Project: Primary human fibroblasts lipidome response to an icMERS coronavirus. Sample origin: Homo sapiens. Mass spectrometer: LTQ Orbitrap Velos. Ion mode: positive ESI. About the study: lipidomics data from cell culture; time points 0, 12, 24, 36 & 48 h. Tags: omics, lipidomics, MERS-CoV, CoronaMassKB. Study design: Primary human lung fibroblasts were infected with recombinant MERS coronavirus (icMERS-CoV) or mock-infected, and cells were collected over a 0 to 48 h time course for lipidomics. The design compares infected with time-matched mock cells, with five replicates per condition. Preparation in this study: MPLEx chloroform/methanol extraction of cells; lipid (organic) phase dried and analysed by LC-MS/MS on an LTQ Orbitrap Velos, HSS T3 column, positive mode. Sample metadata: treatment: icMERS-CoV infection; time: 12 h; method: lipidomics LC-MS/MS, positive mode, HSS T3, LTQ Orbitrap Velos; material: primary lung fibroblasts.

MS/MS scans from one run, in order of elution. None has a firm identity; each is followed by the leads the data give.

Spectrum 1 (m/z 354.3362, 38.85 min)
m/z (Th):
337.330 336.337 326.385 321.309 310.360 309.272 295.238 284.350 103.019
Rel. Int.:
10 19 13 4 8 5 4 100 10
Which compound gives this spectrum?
Ion formula probably C22H44NO2+. Some main peaks are unassigned, so the spectrum may be mixed.

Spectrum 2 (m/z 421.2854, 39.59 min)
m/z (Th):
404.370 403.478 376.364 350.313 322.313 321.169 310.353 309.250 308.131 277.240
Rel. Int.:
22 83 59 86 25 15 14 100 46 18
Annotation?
Composition C27H37N2O2+; not identified further. This scan alone may not settle the call. Some main peaks are unassigned, so the spectrum may be mixed.

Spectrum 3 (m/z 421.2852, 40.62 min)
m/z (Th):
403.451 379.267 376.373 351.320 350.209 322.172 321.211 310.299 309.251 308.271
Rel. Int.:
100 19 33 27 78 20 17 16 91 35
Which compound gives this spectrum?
Composition C27H37N2O2+; not identified further. This scan alone may not settle the call.

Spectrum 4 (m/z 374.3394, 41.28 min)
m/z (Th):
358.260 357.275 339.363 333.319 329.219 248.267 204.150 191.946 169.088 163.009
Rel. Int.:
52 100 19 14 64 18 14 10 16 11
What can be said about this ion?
Composition C23H45NNaO+; not identified further. Another ion of the same compound would help confirm this. Some main peaks are unassigned, so the spectrum may be mixed.

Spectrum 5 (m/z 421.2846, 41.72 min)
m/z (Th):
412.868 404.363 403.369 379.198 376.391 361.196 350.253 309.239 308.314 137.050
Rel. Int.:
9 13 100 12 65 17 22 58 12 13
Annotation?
Composition C27H37N2O2+; not identified further. This scan alone may not settle the call. Some main peaks are unassigned, so the spectrum may be mixed.

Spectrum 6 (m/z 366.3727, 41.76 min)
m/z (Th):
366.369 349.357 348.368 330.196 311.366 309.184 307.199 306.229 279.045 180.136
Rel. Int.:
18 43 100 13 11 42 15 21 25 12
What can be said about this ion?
Composition C24H48NO+; not identified further. This scan alone may not settle the call. Some main peaks are unassigned, so the spectrum may be mixed.

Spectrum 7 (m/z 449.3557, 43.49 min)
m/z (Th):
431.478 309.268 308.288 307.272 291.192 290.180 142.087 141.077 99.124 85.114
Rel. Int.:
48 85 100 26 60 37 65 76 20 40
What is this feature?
By mass alone: 141.077 C5H9N4O+. No confident formula. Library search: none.

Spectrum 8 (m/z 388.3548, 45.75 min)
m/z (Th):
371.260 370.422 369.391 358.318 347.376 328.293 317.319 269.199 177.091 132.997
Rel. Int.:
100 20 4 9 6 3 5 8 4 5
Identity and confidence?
Composition C24H47NNaO+; not identified further. Another ion of the same compound would help confirm this. Some main peaks are unassigned, so the spectrum may be mixed.

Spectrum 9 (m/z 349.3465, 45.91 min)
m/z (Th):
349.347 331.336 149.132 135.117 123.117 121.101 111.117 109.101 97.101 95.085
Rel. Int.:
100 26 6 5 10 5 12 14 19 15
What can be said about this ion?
Probably FA 24:1, C24H46O2, as [M+H-H2O]+. (p = 0.80).
Assigned peaks: 349.347 C24H45O+ (precursor) | 331.336 C24H43+ (H2O lost) | 149.132 C11H17+ | 135.117 C10H15+ | 123.117 C9H15+ | 121.101 C9H13+ | 111.117 C8H15+ | 109.101 C8H13+ | 97.101 C7H13+ | 95.085 C7H11+

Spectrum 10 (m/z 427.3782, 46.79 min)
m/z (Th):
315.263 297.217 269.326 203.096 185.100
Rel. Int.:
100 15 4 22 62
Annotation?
Composition C26H51O4+; not identified further. This scan alone may not settle the call. Some main peaks are unassigned, so the spectrum may be mixed.

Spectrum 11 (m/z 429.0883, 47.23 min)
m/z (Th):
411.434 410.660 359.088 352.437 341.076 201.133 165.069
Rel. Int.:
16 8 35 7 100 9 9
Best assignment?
Likely siloxane background ion. This scan alone may not settle the call. (p = 0.93)

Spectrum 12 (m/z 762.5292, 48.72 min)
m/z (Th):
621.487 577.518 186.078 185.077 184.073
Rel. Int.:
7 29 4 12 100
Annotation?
Tentatively the lipid PS 34:1 (C40H76NO10P, [M+H]+). (p = 0.51).
Assigned peaks: 621.487 C34H70O7P+ (C6H7NO3 lost) | 577.518 C37H69O4+ (C3H8NO6P lost) | 184.073 C5H15NO4P+

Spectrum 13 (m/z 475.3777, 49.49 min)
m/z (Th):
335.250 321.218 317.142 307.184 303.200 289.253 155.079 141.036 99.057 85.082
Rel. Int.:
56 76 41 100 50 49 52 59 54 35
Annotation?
Ion formula probably C30H51O4+. This scan alone may not settle the call. Some main peaks are unassigned, so the spectrum may be mixed.

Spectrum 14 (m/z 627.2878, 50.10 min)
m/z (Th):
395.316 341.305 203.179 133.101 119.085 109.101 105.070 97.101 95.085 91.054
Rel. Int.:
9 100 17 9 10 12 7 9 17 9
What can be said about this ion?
By mass alone: 133.101 C10H13+, 119.085 C9H11+, 109.101 C8H13+, 105.070 C8H9+, 97.101 C7H13+, 95.085 C7H11+, 91.054 C7H7+. Candidate ion formulas, none certain: C27H47O16+, score 0.20. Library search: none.

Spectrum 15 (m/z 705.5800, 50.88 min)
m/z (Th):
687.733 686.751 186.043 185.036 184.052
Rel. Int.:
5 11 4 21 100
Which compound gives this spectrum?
Candidate ion formulas, none certain: C40H82O7P+, score 0.13. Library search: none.

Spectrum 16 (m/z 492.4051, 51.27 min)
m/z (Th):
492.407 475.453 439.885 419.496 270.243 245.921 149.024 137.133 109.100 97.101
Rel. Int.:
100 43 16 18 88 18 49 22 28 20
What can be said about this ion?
Ion formula probably C30H54NO4+. (p = 0.61).
Assigned peaks: 492.407 C30H54NO4+ (precursor) | 270.243 C16H32NO2+ | 149.024 C8H5O3+ | 137.133 C10H17+ | 109.100 C8H13+ | 97.101 C7H13+

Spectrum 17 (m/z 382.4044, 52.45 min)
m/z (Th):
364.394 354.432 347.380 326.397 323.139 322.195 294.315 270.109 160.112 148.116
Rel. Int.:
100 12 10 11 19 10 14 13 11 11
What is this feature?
Ion formula probably C25H52NO+. (p = 0.88).
Assigned peaks: 364.394 C25H50N+ (H2O lost) | 294.315 C20H40N+ (C5H12O lost)

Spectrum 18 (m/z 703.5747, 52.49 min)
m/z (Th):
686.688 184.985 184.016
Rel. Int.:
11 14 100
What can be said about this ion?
Tentatively the lipid SM 34:1;O2 (C39H79N2O6P, [M+H]+). (p = 0.52).
Assigned peaks: 184.016 C7H7NO3P+

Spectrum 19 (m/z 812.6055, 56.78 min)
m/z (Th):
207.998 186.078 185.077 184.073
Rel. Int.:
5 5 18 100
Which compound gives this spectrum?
Tentatively the lipid PC 38:4 (C46H84NO8P, [M+H]+). The selected precursor is its M+2 isotope peak. (p = 0.57)

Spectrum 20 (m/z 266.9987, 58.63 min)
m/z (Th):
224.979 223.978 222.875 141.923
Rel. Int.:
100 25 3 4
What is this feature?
Likely inorganic or metal-containing ion. (p = 0.65)

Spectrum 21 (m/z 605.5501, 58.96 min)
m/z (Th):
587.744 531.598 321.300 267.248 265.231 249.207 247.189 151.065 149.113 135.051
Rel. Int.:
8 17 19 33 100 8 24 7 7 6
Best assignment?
Ion formula probably C39H73O4+. Some main peaks are unassigned, so the spectrum may be mixed.

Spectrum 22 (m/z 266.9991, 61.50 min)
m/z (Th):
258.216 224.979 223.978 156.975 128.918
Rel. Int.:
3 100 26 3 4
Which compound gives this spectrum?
Likely inorganic or metal-containing ion. (p = 0.65)

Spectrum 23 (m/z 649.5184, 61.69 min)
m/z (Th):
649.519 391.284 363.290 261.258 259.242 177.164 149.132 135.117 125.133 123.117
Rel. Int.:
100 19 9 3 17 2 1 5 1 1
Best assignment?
Ion formula probably C41H70NaO4+. Another ion of the same compound would help confirm this. (p = 0.74).
Assigned peaks: 649.519 C41H70NaO4+ (precursor) | 391.284 C24H39O4+ | 363.290 C23H39O3+ | 261.258 C19H33+ | 259.242 C19H31+ | 177.164 C13H21+ | 149.132 C11H17+ | 135.117 C10H15+ | 125.133 C9H17+ | 123.117 C9H15+

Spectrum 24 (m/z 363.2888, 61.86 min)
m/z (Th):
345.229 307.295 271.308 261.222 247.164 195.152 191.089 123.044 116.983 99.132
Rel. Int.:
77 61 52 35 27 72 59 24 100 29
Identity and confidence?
By mass alone: 123.044 C7H7O2+. No confident formula. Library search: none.

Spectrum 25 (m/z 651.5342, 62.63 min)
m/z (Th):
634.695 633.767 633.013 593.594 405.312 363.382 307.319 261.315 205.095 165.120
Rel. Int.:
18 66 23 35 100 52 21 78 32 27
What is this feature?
Ion formula probably C43H71O4+. Some main peaks are unassigned, so the spectrum may be mixed.

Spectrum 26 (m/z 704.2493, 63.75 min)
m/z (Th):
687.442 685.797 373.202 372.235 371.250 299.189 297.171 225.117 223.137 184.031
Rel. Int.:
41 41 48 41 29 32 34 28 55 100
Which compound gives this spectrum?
No confident formula. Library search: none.

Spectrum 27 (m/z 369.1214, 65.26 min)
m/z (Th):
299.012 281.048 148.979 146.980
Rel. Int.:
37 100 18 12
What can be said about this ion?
Likely siloxane background ion. This scan alone may not settle the call. (p = 0.93)

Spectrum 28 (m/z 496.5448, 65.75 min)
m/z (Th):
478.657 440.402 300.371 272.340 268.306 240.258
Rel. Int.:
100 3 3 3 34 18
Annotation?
Ion formula probably C33H70NO+.

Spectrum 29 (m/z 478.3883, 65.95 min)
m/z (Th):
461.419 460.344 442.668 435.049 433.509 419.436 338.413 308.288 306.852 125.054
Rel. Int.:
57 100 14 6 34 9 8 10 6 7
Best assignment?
Composition C29H52NO4+; not identified further. This scan alone may not settle the call.

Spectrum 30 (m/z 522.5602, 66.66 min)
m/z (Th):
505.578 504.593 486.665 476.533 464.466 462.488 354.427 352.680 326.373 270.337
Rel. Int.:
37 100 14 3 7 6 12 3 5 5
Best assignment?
Likely inorganic or metal-containing ion. (p = 0.65)
